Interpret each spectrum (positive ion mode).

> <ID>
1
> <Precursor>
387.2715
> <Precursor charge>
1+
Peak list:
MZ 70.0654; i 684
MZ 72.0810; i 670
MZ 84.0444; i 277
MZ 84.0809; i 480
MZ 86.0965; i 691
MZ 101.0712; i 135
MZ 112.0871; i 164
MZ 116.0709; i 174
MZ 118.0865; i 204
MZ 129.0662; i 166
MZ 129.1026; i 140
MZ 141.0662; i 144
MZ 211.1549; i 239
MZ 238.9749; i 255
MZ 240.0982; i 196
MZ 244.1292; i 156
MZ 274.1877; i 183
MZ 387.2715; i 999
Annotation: Tentatively isoleucylvalylarginine, CCC(C)C(N)C(=O)NC(C(=O)NC(CCCN=C(N)N)C(=O)O)C(C)C or a related isomer (C17H34N6O4, [M+H]+). Class: Polypeptides. It comes off at 0.8 min.
Fragment ions: m/z 387.2715 C17H35N6O4+ (precursor); m/z 274.1877 C11H24N5O3+; m/z 244.1292 C10H18N3O4+; m/z 211.1549 C10H19N4O+; m/z 141.0662 C6H9N2O2+; m/z 129.1026 C6H13N2O+; m/z 129.0662 C5H9N2O2+; m/z 118.0865 C5H12NO2+; m/z 116.0709 C5H10NO2+; m/z 112.0871 C5H10N3+; m/z 101.0712 C4H9N2O+; m/z 86.0965 C5H12N+; m/z 84.0809 C5H10N+; m/z 84.0444 C4H6NO+; m/z 72.0810 C4H10N+; m/z 70.0654 C4H8N+

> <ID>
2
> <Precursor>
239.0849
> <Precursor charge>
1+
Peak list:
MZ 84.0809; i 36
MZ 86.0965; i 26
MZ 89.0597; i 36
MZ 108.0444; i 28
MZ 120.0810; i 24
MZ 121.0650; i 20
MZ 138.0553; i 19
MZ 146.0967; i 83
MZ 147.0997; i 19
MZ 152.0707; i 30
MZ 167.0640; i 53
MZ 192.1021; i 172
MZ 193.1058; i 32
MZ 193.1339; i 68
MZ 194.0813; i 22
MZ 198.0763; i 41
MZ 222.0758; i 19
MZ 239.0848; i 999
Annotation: Small ions: 152.0707 C8H10NO2+, 146.0967 C10H12N+, 138.0553 C7H8NO2+, 121.0650 C8H9O+, 120.0810 C8H10N+, 108.0444 C6H6NO+, 86.0965 C5H12N+, 84.0809 C5H10N+. Often a marker: 86.0965 (leucine or isoleucine immonium), 84.0809 (lysine or pipecolate immonium); isomers are possible. No formula scored well. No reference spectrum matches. It comes off at 0.7 min.

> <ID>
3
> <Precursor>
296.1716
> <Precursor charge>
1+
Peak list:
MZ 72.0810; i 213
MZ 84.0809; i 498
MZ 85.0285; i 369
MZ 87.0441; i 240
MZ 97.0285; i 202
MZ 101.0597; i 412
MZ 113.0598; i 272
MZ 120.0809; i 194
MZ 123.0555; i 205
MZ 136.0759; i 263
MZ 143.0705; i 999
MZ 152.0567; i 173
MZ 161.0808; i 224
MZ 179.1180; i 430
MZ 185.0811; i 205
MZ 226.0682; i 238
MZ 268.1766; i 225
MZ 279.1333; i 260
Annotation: Tentative composition C12H26NO7+. This ion alone may not settle the call. It comes off at 0.5 min.
Fragment ions: m/z 268.1766 C11H26NO6+ (CO lost); m/z 185.0811 C9H13O4+; m/z 161.0808 C7H13O4+; m/z 143.0705 C7H11O3+; m/z 136.0759 C8H10NO+; m/z 120.0809 C8H10N+; m/z 113.0598 C6H9O2+; m/z 101.0597 C5H9O2+; m/z 97.0285 C5H5O2+; m/z 87.0441 C4H7O2+; m/z 85.0285 C4H5O2+; m/z 84.0809 C5H10N+; m/z 72.0810 C4H10N+

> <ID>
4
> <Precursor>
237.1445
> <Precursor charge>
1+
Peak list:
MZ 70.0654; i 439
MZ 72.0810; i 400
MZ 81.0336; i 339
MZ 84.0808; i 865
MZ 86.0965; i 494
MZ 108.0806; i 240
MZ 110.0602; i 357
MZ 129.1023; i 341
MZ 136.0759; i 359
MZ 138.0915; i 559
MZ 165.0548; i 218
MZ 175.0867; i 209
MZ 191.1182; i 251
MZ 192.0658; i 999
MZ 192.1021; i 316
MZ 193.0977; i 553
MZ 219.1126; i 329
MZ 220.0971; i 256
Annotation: Tentative composition C9H21N2O5+. This ion alone may not settle the call. It comes off at 0.5 min.
Fragment ions: m/z 138.0915 C8H12NO+ (CH9NO4 lost); m/z 136.0759 C8H10NO+; m/z 129.1023 C6H13N2O+; m/z 110.0602 C6H8NO+; m/z 108.0806 C7H10N+; m/z 86.0965 C5H12N+; m/z 84.0808 C5H10N+; m/z 81.0336 C5H5O+; m/z 72.0810 C4H10N+; m/z 70.0654 C4H8N+

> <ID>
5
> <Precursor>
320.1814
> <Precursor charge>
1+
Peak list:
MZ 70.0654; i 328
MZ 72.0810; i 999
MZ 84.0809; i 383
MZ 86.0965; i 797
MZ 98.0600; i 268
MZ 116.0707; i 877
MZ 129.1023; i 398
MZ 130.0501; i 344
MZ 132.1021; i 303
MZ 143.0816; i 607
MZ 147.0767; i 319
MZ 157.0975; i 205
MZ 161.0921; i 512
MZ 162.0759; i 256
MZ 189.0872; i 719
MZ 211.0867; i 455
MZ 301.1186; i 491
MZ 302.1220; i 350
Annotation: C13H26N3O6+; most likely C13H25N3O6 as [M+H]+. No structure assigned. A better scan would help confirm this. It comes off at 0.8 min.
Fragment ions: m/z 189.0872 C7H13N2O4+; m/z 162.0759 C6H12NO4+; m/z 161.0921 C6H13N2O3+; m/z 157.0975 C7H13N2O2+; m/z 147.0767 C5H11N2O3+; m/z 143.0816 C6H11N2O2+; m/z 132.1021 C6H14NO2+; m/z 130.0501 C5H8NO3+; m/z 129.1023 C6H13N2O+; m/z 116.0707 C5H10NO2+; m/z 98.0600 C5H8NO+; m/z 86.0965 C5H12N+; m/z 84.0809 C5H10N+; m/z 72.0810 C4H10N+; m/z 70.0654 C4H8N+
Chance of each structure for C13H25N3O6 [M+H]+: 0.09 Ser-Thr-Ile, CCC(C)C(NC(=O)C(NC(=O)C(N)CO)C(C)O)C(=O)O; 0.07 Ser-Thr-Leu, CC(C)CC(NC(=O)C(NC(=O)C(N)CO)C(C)O)C(=O)O; 0.84 something else

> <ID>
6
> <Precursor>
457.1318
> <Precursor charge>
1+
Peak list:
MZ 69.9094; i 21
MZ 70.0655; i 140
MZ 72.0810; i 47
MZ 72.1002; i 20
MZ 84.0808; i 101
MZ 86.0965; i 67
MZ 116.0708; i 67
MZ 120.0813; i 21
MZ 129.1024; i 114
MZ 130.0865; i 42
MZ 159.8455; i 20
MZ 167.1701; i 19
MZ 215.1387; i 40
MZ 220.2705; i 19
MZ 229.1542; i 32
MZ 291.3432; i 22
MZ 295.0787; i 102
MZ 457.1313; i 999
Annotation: Losses from the precursor: C6H10O5 to 295.0787. Small ions: 130.0865 C6H12NO2+, 129.1024 C6H13N2O+, 120.0813 C8H10N+, 116.0708 C5H10NO2+, 86.0965 C5H12N+, 84.0808 C5H10N+, 72.0810 C4H10N+, 70.0655 C4H8N+. Often a marker: 120.0813 (phenylalanine immonium), 86.0965 (leucine or isoleucine immonium), 84.0808 (lysine or pipecolate immonium); isomers are possible. Ranked ion formulas (unconfirmed): C16H21N6O10+ (score 0.34, explains 74%). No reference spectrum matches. It comes off at 0.7 min.

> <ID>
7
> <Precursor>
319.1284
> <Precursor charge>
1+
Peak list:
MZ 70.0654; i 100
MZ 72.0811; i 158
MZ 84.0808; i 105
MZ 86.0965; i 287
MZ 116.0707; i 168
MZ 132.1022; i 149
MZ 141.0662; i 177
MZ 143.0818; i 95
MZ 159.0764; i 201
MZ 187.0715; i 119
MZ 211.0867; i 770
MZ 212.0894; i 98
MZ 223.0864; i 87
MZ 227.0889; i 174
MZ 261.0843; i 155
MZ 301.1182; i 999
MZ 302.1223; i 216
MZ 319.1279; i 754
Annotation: Likely metal adduct ion. It comes off at 0.7 min.

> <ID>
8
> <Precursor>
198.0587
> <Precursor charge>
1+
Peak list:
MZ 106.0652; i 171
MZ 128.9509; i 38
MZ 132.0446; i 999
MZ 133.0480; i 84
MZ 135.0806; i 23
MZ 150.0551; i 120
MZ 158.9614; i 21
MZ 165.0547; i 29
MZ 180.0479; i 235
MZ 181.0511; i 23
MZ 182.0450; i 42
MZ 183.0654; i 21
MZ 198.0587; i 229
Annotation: Tentative composition C9H12NO2S+. It comes off at 0.9 min.
Fragment ions: m/z 198.0587 C9H12NO2S+ (precursor); m/z 180.0479 C9H10NOS+ (H2O lost); m/z 150.0551 C8H8NO2+ (CH4S lost); m/z 132.0446 C8H6NO+ (CH6OS lost); m/z 106.0652 C7H8N+ (C2H4O2S lost)

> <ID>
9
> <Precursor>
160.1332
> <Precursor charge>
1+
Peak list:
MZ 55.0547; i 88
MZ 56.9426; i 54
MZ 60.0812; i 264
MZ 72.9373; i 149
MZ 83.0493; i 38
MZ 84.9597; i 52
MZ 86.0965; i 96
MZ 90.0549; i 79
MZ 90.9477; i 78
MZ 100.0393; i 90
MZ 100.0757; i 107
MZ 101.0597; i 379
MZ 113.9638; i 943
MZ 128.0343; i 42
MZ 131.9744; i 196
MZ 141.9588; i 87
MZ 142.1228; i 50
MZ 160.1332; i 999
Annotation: Composition C8H18NO2+; not identified further. It comes off at 0.8 min.

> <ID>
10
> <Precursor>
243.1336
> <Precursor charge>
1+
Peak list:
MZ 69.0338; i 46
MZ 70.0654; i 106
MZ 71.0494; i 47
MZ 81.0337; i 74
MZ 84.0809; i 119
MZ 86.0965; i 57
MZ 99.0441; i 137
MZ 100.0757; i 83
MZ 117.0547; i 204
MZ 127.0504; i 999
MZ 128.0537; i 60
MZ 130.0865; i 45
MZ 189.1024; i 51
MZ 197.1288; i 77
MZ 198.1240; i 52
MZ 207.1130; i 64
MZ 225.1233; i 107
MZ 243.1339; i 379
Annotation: C11H19N2O4+; most likely C11H18N2O4 as [M+H]+. No structure assigned. It comes off at 0.5 min.
Fragment ions: m/z 243.1339 C11H19N2O4+ (precursor); m/z 225.1233 C11H17N2O3+ (H2O lost); m/z 207.1130 C11H15N2O2+ (2 H2O lost); m/z 197.1288 C10H17N2O2+ (CH2O2 lost); m/z 189.1024 C11H13N2O+ (3 H2O lost); m/z 130.0865 C6H12NO2+; m/z 127.0504 C5H7N2O2+; m/z 117.0547 C5H9O3+; m/z 100.0757 C5H10NO+; m/z 99.0441 C5H7O2+; m/z 86.0965 C5H12N+; m/z 84.0809 C5H10N+; m/z 81.0337 C5H5O+; m/z 71.0494 C4H7O+; m/z 70.0654 C4H8N+; m/z 69.0338 C4H5O+
Chance of each structure for C11H18N2O4 [M+H]+: 0.11 CC1=CN(C2CC(O)C(CO)O2)C(=O)NC1C; 0.89 something else

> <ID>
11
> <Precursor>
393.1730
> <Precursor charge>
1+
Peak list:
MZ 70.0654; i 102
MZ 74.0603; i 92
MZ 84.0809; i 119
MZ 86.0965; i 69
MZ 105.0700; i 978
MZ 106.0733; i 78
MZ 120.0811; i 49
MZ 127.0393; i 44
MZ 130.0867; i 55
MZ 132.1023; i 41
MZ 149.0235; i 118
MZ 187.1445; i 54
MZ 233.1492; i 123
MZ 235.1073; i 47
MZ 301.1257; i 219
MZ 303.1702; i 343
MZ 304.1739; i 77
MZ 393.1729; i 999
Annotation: Small ions: 130.0867 C6H12NO2+, 105.0700 C8H9+, 86.0965 C5H12N+, 84.0809 C5H10N+, 74.0603 C3H8NO+, 70.0654 C4H8N+. No formula scored well. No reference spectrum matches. It comes off at 0.6 min.

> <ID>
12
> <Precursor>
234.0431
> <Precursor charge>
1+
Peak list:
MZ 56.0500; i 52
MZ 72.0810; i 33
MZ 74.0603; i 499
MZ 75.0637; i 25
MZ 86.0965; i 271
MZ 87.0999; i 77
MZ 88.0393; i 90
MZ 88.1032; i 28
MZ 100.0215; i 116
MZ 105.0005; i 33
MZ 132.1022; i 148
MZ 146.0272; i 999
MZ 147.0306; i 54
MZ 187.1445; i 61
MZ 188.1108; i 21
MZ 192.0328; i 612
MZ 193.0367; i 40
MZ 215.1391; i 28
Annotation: Tentatively 3-acetyl-2-methyl-1,3-thiazolidine-2,4-dicarboxylic acid, CC(=O)N1C(C(=O)O)CSC1(C)C(=O)O (C8H11NO5S, [M+H]+). Class: Carboxylic acids and derivatives. It comes off at 0.7 min.
Fragment ions: m/z 192.0328 C6H10NO4S+ (C2H2O lost); m/z 146.0272 C5H8NO2S+ (C3H4O3 lost); m/z 100.0215 C4H6NS+; m/z 88.0393 C3H6NO2+; m/z 86.0965 C5H12N+; m/z 74.0603 C3H8NO+; m/z 56.0500 C3H6N+
Chance of each structure for C8H11NO5S [M+H]+: 0.50 3-acetyl-2-methyl-1,3-thiazolidine-2,4-dicarboxylic acid, CC(=O)N1C(C(=O)O)CSC1(C)C(=O)O; 0.04 COC(=O)C1CSC(C(=O)O)N1C(C)=O; 0.03 2-acetamido-3-[(E)-2-carboxyethenyl]sulfanylpropanoic acid, CC(=O)NC(CSC=CC(=O)O)C(=O)O; 0.03 3-acetylsulfanyl-2-(2-oxopropanoylamino)propanoic acid, CC(=O)SCC(NC(=O)C(C)=O)C(=O)O; 0.40 something else

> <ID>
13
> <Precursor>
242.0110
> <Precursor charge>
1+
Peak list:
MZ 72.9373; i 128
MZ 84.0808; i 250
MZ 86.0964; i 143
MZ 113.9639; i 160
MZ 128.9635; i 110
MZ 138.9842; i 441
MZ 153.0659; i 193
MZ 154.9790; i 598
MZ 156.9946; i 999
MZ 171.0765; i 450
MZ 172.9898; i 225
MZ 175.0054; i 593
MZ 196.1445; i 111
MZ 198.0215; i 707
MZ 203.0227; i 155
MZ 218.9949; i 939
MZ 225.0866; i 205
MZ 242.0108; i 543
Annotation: Probably not a sample metabolite as such: iron adduct ion, FeC8H12NO4+. It comes off at 0.9 min.

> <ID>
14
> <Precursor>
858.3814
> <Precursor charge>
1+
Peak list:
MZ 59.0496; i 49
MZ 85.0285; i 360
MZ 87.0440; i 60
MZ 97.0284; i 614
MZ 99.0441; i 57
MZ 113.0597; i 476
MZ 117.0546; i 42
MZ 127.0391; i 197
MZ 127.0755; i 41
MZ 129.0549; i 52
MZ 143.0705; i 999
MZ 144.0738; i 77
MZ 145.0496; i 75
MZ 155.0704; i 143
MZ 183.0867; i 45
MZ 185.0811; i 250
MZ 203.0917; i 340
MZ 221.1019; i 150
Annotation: Tentative composition C33H64NO24+. It comes off at 0.6 min.
Fragment ions: m/z 221.1019 C9H17O6+; m/z 203.0917 C9H15O5+; m/z 185.0811 C9H13O4+; m/z 183.0867 C6H15O6+; m/z 155.0704 C8H11O3+; m/z 145.0496 C6H9O4+; m/z 143.0705 C7H11O3+; m/z 129.0549 C6H9O3+; m/z 127.0755 C7H11O2+; m/z 127.0391 C6H7O3+; m/z 117.0546 C5H9O3+; m/z 113.0597 C6H9O2+; m/z 99.0441 C5H7O2+; m/z 97.0284 C5H5O2+; m/z 87.0440 C4H7O2+; m/z 85.0285 C4H5O2+; m/z 59.0496 C3H7O+

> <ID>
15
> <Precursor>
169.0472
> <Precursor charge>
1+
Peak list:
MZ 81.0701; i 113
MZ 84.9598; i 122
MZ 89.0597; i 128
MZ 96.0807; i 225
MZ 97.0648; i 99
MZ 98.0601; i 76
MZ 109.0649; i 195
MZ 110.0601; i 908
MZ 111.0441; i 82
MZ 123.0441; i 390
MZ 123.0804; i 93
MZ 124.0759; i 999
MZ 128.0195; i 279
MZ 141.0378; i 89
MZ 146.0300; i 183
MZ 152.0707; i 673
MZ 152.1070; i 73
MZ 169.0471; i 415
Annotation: Tentative composition C6H10NaO4+. Some main peaks are unassigned, so the spectrum may be mixed. It comes off at 0.9 min.

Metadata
Organism or sample type: Homo sapiens
Acquired on: Q Exactive
Study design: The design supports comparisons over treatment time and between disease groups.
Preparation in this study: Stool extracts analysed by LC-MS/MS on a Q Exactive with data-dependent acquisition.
Material: feces
Time: week 3
Clinical group: Crohn's disease
Data set: Untargeted Metabolomics Samples UCSD
MassIVE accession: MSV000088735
